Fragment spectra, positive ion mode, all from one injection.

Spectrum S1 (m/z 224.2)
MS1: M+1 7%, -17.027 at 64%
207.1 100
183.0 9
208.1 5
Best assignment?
Tentative composition C10H26NO4+. This ion alone may not settle the call. RT = 25.2 min CE 35.

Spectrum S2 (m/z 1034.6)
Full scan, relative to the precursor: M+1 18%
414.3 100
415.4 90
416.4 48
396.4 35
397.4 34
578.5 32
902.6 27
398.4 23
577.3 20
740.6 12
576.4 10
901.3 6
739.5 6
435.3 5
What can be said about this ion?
Tentative composition C50H84NO21+. A better scan would help confirm this. RT = 21.3 min CE 35.

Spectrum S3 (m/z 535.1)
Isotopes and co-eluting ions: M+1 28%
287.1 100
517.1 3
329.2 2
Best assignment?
Tentative composition C24H23O14+. A better scan would help confirm this. RT = 22.8 min CE 35.
Ranked candidates for C24H23O14 [M]+: 11% O=C(O)CC(=O)OCC1OC(Oc2cc3c(O)cc(O)cc3[o+]c2-c2ccc(O)c(O)c2)C(O)C(O)C1O; 89% none of these

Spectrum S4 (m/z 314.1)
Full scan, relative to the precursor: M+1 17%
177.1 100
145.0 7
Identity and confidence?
Tentative composition C18H20NO4+. A better scan would help confirm this. RT = 25.5 min CE 35.

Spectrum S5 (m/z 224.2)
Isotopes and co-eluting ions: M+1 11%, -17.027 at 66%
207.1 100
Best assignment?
Tentative composition C10H26NO4+. This ion alone may not settle the call. RT = 25.0 min CE 35.

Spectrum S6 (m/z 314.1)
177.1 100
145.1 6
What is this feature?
Tentative composition C18H20NO4+. A better scan would help confirm this. RT = 25.5 min CE 35.

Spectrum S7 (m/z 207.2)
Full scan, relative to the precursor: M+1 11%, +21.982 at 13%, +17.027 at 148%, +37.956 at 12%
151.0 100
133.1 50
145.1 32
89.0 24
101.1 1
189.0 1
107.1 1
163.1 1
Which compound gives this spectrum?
Tentative composition C10H23O4+. A better scan would help confirm this. RT = 25.0 min CE 35.

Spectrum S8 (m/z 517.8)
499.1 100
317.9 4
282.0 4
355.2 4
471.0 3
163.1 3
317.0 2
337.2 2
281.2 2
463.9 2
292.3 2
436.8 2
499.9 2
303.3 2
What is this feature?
Likely multiply charged ion. This ion alone may not settle the call. The spectrum may be mixed. RT = 22.4 min CE 35.

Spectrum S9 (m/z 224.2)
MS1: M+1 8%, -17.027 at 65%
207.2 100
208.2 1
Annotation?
Tentative composition C10H26NO4+. This ion alone may not settle the call. RT = 25.1 min CE 35.

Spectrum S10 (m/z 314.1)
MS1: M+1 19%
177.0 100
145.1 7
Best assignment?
Tentative composition C18H20NO4+. A better scan would help confirm this. RT = 25.5 min CE 35.

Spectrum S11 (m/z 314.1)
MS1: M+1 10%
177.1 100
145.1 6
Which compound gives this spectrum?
Tentative composition C18H20NO4+. A better scan would help confirm this. RT = 25.6 min CE 35.

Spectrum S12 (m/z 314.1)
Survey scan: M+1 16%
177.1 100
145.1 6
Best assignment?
Tentative composition C18H20NO4+. A better scan would help confirm this. RT = 25.6 min CE 35.

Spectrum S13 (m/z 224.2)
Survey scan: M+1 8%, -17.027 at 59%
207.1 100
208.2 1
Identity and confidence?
Tentative composition C10H26NO4+. This ion alone may not settle the call. RT = 25.0 min CE 35.

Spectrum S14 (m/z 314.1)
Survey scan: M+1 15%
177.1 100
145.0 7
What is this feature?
Tentative composition C18H20NO4+. A better scan would help confirm this. RT = 25.5 min CE 35.

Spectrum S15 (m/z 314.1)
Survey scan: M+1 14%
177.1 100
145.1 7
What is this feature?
Tentative composition C18H20NO4+. A better scan would help confirm this. RT = 25.6 min CE 35.

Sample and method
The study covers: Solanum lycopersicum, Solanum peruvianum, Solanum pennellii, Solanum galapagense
MS platform: LTQ-FT (Thermo Fisher Scientific)
Sample metadata: organism: Solanum habrochaites; cultivar: LA1777; tissue: fruit
Project: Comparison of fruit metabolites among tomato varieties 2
